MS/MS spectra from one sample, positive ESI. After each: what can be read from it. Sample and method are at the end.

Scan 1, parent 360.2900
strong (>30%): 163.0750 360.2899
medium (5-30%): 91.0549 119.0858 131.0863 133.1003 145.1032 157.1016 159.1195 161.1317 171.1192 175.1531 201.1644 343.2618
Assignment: Ion formula probably C23H38NO2+. A better scan would help confirm this. Observed at 232 s.

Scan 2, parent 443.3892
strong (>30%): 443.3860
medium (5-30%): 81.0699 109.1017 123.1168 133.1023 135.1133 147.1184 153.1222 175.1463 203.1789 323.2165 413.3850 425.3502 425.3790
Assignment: Neutral losses: H2O to 425.3790. Fragments with one fitting formula: 147.1184 C11H15+, 133.1023 C10H13+, 123.1168 C9H15+, 109.1017 C8H13+, 81.0699 C6H9+. No confident formula. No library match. Observed at 245 s.

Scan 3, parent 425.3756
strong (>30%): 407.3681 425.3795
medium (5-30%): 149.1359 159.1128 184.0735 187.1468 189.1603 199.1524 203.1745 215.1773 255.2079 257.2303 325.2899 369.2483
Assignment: Ion formula probably C30H49O+. A better scan would help confirm this. Observed at 233 s.

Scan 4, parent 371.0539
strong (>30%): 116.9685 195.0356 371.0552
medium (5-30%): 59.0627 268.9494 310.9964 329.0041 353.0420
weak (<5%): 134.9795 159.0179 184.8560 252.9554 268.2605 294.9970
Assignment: Reads as metal adduct ion. Observed at 232 s.

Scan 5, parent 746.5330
strong (>30%): 746.5320 [C40H77NO9P+ (precursor)]
medium (5-30%): 184.0733 [C5H15NO4P+] 728.5245 [C40H75NO8P+ (H2O lost)]
weak (<5%): 185.0801 338.3435 [C22H44NO+] 356.3502 391.2959 587.4634 [C37H64O3P+] 587.4888 605.4787 [C37H65O6+] 729.3972
Assignment: A weak lead: PC 32:2;O, C40H76NO9P, [M+H]+. Observed at 244 s.

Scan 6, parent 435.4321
strong (>30%): 100.1124 [C6H14N+] 435.4309 [C28H55N2O+ (precursor)]
medium (5-30%): 83.0863 [C6H11+] 375.2679
weak (<5%): 314.9875
Assignment: Likely formula C28H54N2O ([M+H]+, ion C28H55N2O+). Observed at 235 s.

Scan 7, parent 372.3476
strong (>30%): 372.3476 [C22H46NO3+ (precursor)]
medium (5-30%): 129.0906 [C7H13O2+] 270.2782 [C17H36NO+]
weak (<5%): 57.0739 73.0310 88.0754 116.9697 117.9718 195.0339 196.0374 355.1108
Assignment: Ion formula probably C22H46NO3+. Observed at 237 s.

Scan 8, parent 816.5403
strong (>30%): 798.5305 [C43H77NO10P+ (H2O lost)] 816.5467 [C43H79NO11P+ (precursor)]
medium (5-30%): 184.0730 [C5H15NO4P+] 462.2985 [C23H45NO6P+] 639.4973 657.5056 780.5150 [C43H75NO9P+ (2 H2O lost)]
weak (<5%): 301.2180 339.2909 [C21H39O3+] 341.3056 [C21H41O3+] 517.3889 [C32H53O5+] 675.5168 737.4722 755.4879 [C41H72O10P+ (C2H7NO lost)]
Assignment: Ion formula probably C43H79NO11P+. Observed at 241 s.

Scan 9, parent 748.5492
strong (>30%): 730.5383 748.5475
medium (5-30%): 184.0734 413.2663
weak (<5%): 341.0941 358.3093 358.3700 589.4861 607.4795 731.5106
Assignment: Neutral losses: H2O to 730.5383. Candidate ion formulas, none certain: C40H79NO9P+ (score 0.83, explains 100%); C45H75NNaO6+ (score 0.11, explains 100%). The first would be C40H78NO9P as [M+H]+. Under C40H79NO9P+: main product ions: 730.5383 C40H77NO8P+, 413.2663 C19H42O7P+, 358.3700 C22H48NO2+, 184.0734 C5H15NO4P+. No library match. Observed at 244 s.

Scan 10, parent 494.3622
strong (>30%): 322.3490 [C22H44N+] 494.3590 [C25H53NO6P+ (precursor)]
medium (5-30%): 340.3560 420.3227 [C22H47NO4P+ (C3H6O2 lost)] 434.2974 476.3543 [C25H51NO5P+ (H2O lost)]
weak (<5%): 184.0774 374.2685 374.2898 375.2460 375.2679 [C20H40O4P+] 385.0379 421.2267 476.3808
Assignment: Probably LPE O-20:1, C25H52NO6P, as [M+H]+. Observed at 238 s.

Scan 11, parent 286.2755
strong (>30%): 219.2101 [C16H27+ (CH9NO2 lost)] 237.2224 [C16H29O+ (CH7NO lost)] 269.2467 [C17H33O2+ (NH3 lost)] 286.2740 [C17H36NO2+ (precursor)]
medium (5-30%): 59.0636 81.0702 [C6H9+] 83.0855 [C6H11+] 93.0707 [C7H9+] 121.1011 [C9H13+] 125.0961 [C8H13O+] 135.1163 [C10H15+] 149.1297 233.1488 251.1939
Assignment: Ion formula probably C17H36NO2+. Observed at 235 s.

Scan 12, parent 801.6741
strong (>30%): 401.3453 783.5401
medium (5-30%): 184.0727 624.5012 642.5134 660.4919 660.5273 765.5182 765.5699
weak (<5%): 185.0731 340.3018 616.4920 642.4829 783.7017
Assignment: Ion formula probably C54H89O4+. This ion alone may not settle the call. Observed at 234 s.

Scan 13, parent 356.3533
strong (>30%): 338.3428 [C22H44NO+ (H2O lost)]
medium (5-30%): 308.3312 [C21H42N+ (CH4O2 lost)] 320.3305 [C22H42N+ (2 H2O lost)] 356.3535 [C22H46NO2+ (precursor)]
weak (<5%): 337.2492
Assignment: A weak lead: SPB 22:1;O2, C22H45NO2, [M+H]+. Observed at 237 s.

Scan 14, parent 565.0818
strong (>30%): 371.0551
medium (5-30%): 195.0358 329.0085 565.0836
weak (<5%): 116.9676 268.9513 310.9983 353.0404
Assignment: Candidate ion formulas, none certain: C27H22N2O8PS+ (score 0.09, explains 100%). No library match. Observed at 233 s.

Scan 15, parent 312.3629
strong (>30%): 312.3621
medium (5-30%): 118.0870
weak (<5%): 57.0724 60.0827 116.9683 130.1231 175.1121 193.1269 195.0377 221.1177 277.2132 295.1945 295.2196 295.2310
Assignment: Ion formula probably C21H46N+. Observed at 242 s.

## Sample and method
Sample origin: Homo sapiens
Material: cultured liver cells
Strain: Huh-7
Method: positive mode QTOF
Title: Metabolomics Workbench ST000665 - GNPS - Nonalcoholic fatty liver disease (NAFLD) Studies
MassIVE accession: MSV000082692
